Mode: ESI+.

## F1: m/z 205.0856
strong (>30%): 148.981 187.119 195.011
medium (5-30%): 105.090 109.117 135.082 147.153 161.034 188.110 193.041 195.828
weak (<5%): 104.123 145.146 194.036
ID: Tentative composition C12H13O3+. A better scan would help confirm this. Much of the strong signal is not assigned to this ion. Retention time: 5.2 min.

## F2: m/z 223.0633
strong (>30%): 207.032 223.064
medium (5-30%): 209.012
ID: Reads as siloxane background ion. Retention time: 5.3 min.

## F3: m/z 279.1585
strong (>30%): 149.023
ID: Ion C16H23O4+, likely [M+H]+ of C16H22O4; structure open. Retention time: 5.3 min.
Peak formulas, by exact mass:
149.023: C8H5O3+
Possible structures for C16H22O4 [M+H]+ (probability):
Diisobutyl phthalate, CC(C)COC(=O)c1ccccc1C(=O)OCC(C)C 0.11
Octyl hydrogen phthalate, CCCCCCCCOC(=O)c1ccccc1C(=O)O 0.07
Dibutyl phthalate, CCCCOC(=O)c1ccccc1C(=O)OCCCC 0.06
none of these 0.76

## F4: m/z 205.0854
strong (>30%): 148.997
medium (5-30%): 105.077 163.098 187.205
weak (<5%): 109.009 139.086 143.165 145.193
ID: Tentative composition C12H13O3+. A better scan would help confirm this. Much of the strong signal is not assigned to this ion. Retention time: 5.7 min.

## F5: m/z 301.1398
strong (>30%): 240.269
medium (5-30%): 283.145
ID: Tentative composition C16H22NaO4+. A better scan would help confirm this. Much of the strong signal is not assigned to this ion. Retention time: 5.7 min.

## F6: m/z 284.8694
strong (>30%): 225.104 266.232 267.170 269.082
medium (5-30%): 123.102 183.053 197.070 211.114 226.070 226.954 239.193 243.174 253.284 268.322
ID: Reads as inorganic or metal-containing ion. A better scan would help confirm this. Retention time: 5.8 min.

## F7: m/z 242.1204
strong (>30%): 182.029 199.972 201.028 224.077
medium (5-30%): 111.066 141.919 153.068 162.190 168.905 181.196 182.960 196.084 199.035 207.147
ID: Tentative composition C12H20NO2S+. A better scan would help confirm this. Much of the strong signal is not assigned to this ion. Retention time: 5.9 min.

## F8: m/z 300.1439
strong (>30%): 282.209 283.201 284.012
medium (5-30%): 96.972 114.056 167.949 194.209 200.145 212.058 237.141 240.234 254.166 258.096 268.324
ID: Mass differences fit C3H6 to 258.096. Fragments with one fitting formula: 114.056 C5H8NO2+. Retention time: 6.0 min.

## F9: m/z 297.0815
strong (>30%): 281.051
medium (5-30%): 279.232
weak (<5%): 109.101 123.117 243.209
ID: Reads as siloxane background ion. Retention time: 6.2 min.

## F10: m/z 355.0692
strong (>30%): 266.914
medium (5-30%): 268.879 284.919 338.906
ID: Reads as siloxane background ion. A better scan would help confirm this. Retention time: 6.2 min.

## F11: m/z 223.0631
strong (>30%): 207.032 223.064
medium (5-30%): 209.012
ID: Reads as siloxane background ion. Retention time: 6.3 min.

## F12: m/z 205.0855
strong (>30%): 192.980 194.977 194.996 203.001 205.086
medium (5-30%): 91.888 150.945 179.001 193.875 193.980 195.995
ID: Tentative composition C12H13O3+. A better scan would help confirm this. Retention time: 6.3 min.

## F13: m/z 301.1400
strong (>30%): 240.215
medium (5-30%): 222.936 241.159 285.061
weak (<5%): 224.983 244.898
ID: Ion formula C16H22NaO4+; adduct and structure open. Another ion of the same compound would help confirm this. Retention time: 6.6 min.

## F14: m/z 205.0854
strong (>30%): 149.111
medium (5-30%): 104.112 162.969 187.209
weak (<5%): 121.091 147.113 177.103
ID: Tentative composition C12H13O3+. A better scan would help confirm this. Much of the strong signal is not assigned to this ion. Retention time: 7.0 min.

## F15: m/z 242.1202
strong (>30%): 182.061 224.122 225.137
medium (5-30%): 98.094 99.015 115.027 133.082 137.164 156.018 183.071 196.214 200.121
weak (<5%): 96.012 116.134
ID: Tentative composition C12H20NO2S+. A better scan would help confirm this. Much of the strong signal is not assigned to this ion. Retention time: 7.0 min.

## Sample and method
Acquired on: LTQ Velos ETD
Study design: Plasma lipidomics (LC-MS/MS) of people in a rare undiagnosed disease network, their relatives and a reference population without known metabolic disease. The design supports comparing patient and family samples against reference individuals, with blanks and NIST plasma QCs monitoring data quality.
Method: LC-MS/MS lipidomics positive mode
Run type: blank
Project: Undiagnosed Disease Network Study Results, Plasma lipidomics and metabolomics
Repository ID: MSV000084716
